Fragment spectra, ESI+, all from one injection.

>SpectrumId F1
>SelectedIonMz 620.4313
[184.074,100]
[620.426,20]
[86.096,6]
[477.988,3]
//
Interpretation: Likely the lipid PC 24:1 (C32H62NO8P, [M+H]+). Retention time: 20.3 min.
Peaks: 86.096 = C5H12N+ | 620.426 = C32H63NO8P+ precursor

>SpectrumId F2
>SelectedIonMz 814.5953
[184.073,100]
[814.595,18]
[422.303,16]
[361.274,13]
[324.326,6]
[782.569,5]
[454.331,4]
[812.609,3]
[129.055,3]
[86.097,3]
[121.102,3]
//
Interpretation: Ion C45H85NO9P+, likely [M+H]+ of C45H84NO9P; structure open. Retention time: 22.1 min.
Peaks: 324.326 = C21H42NO+ | 361.274 = C23H37O3+ | 782.569 = C44H81NO8P+ (CH4O lost) | 814.595 = C45H85NO9P+ precursor

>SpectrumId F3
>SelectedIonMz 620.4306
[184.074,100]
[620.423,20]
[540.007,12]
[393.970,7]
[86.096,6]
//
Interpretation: Likely the lipid PC 24:1 (C32H62NO8P, [M+H]+). Retention time: 19.8 min.
Peaks: 86.096 = C5H12N+ | 620.423 = C32H63NO8P+ precursor

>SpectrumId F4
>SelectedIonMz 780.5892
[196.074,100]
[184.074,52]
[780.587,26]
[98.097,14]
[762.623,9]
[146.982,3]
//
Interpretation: Ion formula probably C45H83NO7P+. Retention time: 21.3 min.
Peaks: 98.097 = C6H12N+ | 196.074 = C6H15NO4P+ | 780.587 = C45H83NO7P+ precursor

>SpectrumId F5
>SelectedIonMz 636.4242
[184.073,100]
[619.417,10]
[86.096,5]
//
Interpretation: Ion C32H63NO9P+, likely [M+H]+ of C32H62NO9P; structure open. Class: Glycerophospholipids. Retention time: 23.0 min.
Peaks: 86.096 = C5H12N+

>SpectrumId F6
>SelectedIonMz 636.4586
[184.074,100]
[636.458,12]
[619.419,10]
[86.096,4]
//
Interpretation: Likely the lipid PC 25:0 (C33H66NO8P, [M+H]+). Retention time: 20.0 min.
Peaks: 86.096 = C5H12N+ | 636.458 = C33H67NO8P+ precursor

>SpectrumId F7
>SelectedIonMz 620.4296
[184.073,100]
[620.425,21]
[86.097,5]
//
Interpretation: Likely the lipid PC 24:1 (C32H62NO8P, [M+H]+). Retention time: 21.1 min.
Peaks: 86.097 = C5H12N+ | 620.425 = C32H63NO8P+ precursor

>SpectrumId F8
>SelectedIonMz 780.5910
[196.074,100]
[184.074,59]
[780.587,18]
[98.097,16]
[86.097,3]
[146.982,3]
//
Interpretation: Ion formula probably C45H83NO7P+. Retention time: 20.5 min.
Peaks: 98.097 = C6H12N+ | 196.074 = C6H15NO4P+ | 780.587 = C45H83NO7P+ precursor

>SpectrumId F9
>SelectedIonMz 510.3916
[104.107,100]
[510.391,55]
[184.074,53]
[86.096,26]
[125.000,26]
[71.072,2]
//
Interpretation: Likely the lipid LPC O-18:0 (C26H56NO6P, [M+H]+). Retention time: 14.5 min.
Peaks: 86.096 = C5H12N+ | 104.107 = C5H14NO+ | 125.000 = C2H6O4P+ | 510.391 = C26H57NO6P+ precursor

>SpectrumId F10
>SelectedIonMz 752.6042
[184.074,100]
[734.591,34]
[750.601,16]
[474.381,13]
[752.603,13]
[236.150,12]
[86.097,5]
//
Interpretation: Formula candidates: C44H82NO8+ 0.84. Top candidate: [M+H]+ of C44H81NO8. Under C44H82NO8+: main product ions: 734.591 C44H80NO7+, 474.381 C26H52NO6+, 236.150 C10H22NO5+, 86.097 C5H12N+. Retention time: 20.5 min.

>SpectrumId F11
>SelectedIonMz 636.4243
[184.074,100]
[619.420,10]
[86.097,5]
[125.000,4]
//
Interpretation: Ion C32H63NO9P+, likely [M+H]+ of C32H62NO9P; structure open. Retention time: 20.3 min.
Peaks: 86.097 = C5H12N+ | 125.000 = C2H6O4P+

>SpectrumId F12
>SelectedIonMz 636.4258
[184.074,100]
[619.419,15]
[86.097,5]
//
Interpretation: Ion C32H63NO9P+, likely [M+H]+ of C32H62NO9P; structure open. Retention time: 21.2 min.
Peaks: 86.097 = C5H12N+

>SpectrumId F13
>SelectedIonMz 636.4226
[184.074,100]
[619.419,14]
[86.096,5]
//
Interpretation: Ion C32H63NO9P+, likely [M+H]+ of C32H62NO9P; structure open. Retention time: 22.0 min.
Peaks: 86.096 = C5H12N+

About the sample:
Instrument: impact II
Run details: run type: blank
Title: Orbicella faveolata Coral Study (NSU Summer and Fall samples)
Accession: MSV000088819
